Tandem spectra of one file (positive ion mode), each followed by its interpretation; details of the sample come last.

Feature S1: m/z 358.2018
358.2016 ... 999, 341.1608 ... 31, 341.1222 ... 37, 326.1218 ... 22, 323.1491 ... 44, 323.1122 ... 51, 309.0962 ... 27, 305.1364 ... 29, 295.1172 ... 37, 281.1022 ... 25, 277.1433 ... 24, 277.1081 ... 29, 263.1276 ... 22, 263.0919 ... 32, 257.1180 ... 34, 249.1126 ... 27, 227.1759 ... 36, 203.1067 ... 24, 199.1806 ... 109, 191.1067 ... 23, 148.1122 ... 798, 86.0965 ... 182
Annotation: Fragments with one fitting formula: 148.1122 C10H14N+, 86.0965 C5H12N+. Often a marker: 86.0965 (leucine or isoleucine immonium); isomers are possible. No formula scored well. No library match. tR 307 s.

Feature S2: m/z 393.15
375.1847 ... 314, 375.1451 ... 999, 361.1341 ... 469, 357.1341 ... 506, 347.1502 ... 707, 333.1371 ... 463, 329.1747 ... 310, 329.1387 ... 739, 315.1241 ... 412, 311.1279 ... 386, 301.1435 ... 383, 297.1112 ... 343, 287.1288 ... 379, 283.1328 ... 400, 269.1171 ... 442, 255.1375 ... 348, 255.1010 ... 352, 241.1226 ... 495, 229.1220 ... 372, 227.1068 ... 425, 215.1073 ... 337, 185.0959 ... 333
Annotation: Probably not a sample metabolite as such: calcium adduct ion, CaC15H31NO6S+. Estimated probability 0.52. tR 309 s.

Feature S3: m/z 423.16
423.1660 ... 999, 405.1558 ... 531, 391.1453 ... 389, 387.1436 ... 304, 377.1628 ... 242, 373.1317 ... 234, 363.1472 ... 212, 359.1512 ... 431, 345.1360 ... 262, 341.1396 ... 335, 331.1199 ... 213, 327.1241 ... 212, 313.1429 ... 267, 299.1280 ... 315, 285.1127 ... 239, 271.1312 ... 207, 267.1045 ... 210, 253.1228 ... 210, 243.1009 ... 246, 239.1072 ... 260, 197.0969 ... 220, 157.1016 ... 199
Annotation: Probably not a sample metabolite as such: calcium adduct ion, CaC16H33NO7S+. A better scan would help confirm this. Estimated probability 0.80. tR 310 s.

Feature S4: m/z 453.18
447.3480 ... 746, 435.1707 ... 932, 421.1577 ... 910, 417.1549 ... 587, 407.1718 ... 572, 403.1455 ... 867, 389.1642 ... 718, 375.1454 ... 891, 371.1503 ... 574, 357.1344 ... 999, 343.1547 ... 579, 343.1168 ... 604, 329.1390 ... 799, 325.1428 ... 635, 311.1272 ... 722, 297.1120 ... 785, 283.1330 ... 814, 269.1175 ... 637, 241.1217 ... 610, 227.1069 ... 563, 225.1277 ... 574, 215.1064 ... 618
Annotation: Likely metal adduct ion. Estimated probability 0.60. tR 312 s.

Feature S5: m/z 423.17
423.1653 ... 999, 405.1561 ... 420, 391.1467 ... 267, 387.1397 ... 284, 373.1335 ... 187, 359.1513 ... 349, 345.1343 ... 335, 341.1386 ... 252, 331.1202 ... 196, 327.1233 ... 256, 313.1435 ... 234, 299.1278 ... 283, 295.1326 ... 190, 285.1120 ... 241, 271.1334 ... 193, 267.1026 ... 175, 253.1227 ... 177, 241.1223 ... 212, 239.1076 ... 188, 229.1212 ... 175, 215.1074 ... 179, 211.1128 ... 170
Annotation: Probably not a sample metabolite as such: calcium adduct ion, CaC17H34NO6Cl+. Estimated probability 0.55. tR 313 s.

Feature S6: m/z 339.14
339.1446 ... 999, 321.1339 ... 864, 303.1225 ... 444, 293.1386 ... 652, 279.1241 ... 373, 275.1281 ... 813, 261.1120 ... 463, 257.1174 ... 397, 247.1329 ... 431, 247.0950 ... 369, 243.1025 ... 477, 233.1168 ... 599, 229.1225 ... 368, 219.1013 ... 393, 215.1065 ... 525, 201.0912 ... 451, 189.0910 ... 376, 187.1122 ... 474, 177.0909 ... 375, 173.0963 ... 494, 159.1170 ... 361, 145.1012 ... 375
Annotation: Probably not a sample metabolite as such: calcium adduct ion, CaC17H28O2Cl+. Estimated probability 0.53. tR 313 s.

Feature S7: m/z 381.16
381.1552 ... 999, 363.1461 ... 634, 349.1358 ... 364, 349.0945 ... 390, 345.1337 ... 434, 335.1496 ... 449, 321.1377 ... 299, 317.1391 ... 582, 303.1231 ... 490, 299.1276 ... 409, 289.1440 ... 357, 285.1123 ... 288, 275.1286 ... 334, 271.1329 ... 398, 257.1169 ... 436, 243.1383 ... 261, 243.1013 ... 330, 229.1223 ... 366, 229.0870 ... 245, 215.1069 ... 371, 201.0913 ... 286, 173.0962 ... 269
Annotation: Probably not a sample metabolite as such: calcium adduct ion, CaC15H32NO5Cl+. Estimated probability 0.53. tR 314 s.

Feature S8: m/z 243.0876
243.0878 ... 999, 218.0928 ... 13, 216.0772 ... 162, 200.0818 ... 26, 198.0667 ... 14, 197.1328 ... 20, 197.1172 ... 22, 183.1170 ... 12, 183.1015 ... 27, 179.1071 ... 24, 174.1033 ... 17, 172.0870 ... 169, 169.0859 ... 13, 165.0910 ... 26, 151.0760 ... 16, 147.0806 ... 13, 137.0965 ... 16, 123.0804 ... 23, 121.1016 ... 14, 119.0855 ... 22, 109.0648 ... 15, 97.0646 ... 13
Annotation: Fragments with one fitting formula: 137.0965 C9H13O+, 119.0855 C9H11+. No formula scored well. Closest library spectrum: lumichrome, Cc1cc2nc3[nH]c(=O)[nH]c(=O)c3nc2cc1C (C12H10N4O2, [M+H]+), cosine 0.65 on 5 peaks; too weak to name it. tR 315 s.

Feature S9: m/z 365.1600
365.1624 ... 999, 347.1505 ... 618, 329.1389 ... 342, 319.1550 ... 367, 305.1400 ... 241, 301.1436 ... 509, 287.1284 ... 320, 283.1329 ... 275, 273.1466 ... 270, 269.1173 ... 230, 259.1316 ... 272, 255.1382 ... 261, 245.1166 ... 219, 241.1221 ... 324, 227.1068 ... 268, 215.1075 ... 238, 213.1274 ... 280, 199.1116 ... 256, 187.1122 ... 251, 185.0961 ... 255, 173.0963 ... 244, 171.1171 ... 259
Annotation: Fragments with one fitting formula: 171.1171 C13H15+. No formula scored well. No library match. tR 320 s.

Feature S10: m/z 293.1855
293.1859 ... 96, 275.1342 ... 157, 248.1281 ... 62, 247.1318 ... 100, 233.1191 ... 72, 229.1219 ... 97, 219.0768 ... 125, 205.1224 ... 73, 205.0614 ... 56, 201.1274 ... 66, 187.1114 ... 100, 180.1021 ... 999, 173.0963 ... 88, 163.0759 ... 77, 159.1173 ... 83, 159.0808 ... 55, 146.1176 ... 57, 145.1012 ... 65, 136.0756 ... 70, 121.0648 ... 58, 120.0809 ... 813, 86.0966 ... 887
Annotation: Fragments with one fitting formula: 159.1173 C12H15+, 120.0809 C8H10N+, 86.0966 C5H12N+. Often a marker: 120.0809 (phenylalanine immonium), 86.0966 (leucine or isoleucine immonium); isomers are possible. No formula scored well. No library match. tR 320 s.

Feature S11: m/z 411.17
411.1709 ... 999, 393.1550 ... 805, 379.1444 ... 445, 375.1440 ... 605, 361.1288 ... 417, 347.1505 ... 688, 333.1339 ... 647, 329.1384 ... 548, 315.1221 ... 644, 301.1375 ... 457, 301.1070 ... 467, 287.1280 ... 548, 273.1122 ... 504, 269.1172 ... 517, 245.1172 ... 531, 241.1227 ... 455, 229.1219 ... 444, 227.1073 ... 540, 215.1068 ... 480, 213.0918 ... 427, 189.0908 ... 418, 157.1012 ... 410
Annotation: Probably not a sample metabolite as such: calcium adduct ion, CaC16H34NO6Cl+. Estimated probability 0.74. tR 321 s.

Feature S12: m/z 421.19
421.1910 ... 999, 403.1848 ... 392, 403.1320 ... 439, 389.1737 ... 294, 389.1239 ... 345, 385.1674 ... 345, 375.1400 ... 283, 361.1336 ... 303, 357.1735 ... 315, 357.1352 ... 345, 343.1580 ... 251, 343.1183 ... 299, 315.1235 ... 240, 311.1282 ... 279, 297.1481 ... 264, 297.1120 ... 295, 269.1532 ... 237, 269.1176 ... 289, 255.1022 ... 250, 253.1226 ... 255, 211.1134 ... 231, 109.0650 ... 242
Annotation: Probably not a sample metabolite as such: calcium adduct ion, CaC18H36NO5Cl+. Estimated probability 0.57. tR 322 s.

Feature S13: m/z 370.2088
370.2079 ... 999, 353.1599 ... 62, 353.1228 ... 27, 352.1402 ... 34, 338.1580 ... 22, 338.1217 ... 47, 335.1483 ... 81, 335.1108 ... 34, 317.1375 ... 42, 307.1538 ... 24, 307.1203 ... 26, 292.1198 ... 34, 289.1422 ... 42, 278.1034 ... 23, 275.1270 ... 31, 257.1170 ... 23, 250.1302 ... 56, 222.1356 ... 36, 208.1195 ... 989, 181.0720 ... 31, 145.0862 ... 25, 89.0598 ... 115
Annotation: Fragments with one fitting formula: 89.0598 C4H9O2+. No formula scored well. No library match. tR 327 s.

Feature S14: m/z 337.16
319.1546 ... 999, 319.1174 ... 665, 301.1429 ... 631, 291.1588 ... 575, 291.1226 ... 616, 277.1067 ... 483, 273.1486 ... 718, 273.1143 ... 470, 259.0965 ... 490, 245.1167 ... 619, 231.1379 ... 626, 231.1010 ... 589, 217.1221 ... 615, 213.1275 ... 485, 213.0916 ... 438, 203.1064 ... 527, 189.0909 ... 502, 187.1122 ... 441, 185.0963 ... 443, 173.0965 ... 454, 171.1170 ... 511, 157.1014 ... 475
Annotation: Probably not a sample metabolite as such: calcium adduct ion, CaC13H31NO4S+. Estimated probability 0.67. tR 328 s.

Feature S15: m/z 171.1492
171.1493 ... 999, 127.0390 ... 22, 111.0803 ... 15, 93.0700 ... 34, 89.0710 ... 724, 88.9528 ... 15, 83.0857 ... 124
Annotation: Fragments with one fitting formula: 89.0710 C3H9N2O+, 83.0857 C6H11+. No formula scored well. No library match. tR 329 s.

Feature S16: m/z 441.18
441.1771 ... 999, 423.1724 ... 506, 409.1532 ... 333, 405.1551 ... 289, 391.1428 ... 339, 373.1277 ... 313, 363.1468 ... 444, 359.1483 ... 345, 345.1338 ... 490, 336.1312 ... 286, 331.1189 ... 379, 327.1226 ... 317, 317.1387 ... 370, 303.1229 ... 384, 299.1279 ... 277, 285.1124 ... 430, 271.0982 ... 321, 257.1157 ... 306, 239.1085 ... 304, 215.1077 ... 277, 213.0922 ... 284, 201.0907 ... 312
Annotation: Probably not a sample metabolite as such: calcium adduct ion, CaC17H36NO7Cl+. Estimated probability 0.68. tR 331 s.

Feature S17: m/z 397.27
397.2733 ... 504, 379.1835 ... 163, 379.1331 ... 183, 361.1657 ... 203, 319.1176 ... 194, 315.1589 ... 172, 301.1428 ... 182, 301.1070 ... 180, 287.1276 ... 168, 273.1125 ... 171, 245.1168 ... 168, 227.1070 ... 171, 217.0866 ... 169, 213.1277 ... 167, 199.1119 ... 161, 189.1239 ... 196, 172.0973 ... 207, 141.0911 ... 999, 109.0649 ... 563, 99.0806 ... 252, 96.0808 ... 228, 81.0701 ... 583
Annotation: Fragments with one fitting formula: 96.0808 C6H10N+, 81.0701 C6H9+. No formula scored well. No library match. tR 331 s.

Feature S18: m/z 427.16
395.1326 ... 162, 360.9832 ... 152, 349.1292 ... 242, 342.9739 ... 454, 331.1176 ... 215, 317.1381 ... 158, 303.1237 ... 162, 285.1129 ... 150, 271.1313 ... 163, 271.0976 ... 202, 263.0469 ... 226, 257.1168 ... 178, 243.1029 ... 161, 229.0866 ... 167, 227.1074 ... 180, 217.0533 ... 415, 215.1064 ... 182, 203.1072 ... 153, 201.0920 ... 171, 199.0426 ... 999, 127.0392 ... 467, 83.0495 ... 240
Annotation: Fragments with one fitting formula: 83.0495 C5H7O+. No formula scored well. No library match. tR 333 s.

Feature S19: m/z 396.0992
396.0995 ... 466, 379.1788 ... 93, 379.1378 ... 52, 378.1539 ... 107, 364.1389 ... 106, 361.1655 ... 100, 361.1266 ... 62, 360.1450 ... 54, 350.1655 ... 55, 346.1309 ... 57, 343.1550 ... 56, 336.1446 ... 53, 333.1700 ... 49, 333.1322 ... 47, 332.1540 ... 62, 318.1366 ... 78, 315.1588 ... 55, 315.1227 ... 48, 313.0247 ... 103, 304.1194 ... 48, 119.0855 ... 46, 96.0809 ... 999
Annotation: Fragments with one fitting formula: 96.0809 C6H10N+. No formula scored well. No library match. tR 335 s.

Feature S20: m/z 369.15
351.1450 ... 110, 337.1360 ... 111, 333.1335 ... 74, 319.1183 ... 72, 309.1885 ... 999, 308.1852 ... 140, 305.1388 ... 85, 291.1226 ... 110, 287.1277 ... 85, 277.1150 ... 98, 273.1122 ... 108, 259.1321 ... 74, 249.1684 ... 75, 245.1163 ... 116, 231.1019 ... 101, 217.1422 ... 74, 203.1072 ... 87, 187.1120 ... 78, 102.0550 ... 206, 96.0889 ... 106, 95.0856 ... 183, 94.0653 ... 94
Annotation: Fragments with one fitting formula: 102.0550 C4H8NO2+, 95.0856 C7H11+, 94.0653 C6H8N+. No formula scored well. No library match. tR 344 s.

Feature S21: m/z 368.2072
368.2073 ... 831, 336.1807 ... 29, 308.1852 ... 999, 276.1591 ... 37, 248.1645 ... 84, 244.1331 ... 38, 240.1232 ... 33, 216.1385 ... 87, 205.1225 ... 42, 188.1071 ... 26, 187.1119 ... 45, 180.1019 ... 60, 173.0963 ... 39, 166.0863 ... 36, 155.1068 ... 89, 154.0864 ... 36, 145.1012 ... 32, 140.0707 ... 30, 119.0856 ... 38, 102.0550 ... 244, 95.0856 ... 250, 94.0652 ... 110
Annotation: Fragments with one fitting formula: 102.0550 C4H8NO2+, 95.0856 C7H11+, 94.0652 C6H8N+. No formula scored well. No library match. tR 344 s.

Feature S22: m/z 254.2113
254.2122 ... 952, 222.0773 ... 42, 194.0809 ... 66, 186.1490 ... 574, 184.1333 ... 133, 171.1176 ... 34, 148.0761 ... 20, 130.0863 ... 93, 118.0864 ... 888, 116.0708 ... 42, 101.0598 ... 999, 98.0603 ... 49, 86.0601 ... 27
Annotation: Fragments with one fitting formula: 118.0864 C5H12NO2+. No formula scored well. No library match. tR 347 s.

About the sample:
Source given for the study: environmental samples
Mass spectrometer: Q Exactive
Study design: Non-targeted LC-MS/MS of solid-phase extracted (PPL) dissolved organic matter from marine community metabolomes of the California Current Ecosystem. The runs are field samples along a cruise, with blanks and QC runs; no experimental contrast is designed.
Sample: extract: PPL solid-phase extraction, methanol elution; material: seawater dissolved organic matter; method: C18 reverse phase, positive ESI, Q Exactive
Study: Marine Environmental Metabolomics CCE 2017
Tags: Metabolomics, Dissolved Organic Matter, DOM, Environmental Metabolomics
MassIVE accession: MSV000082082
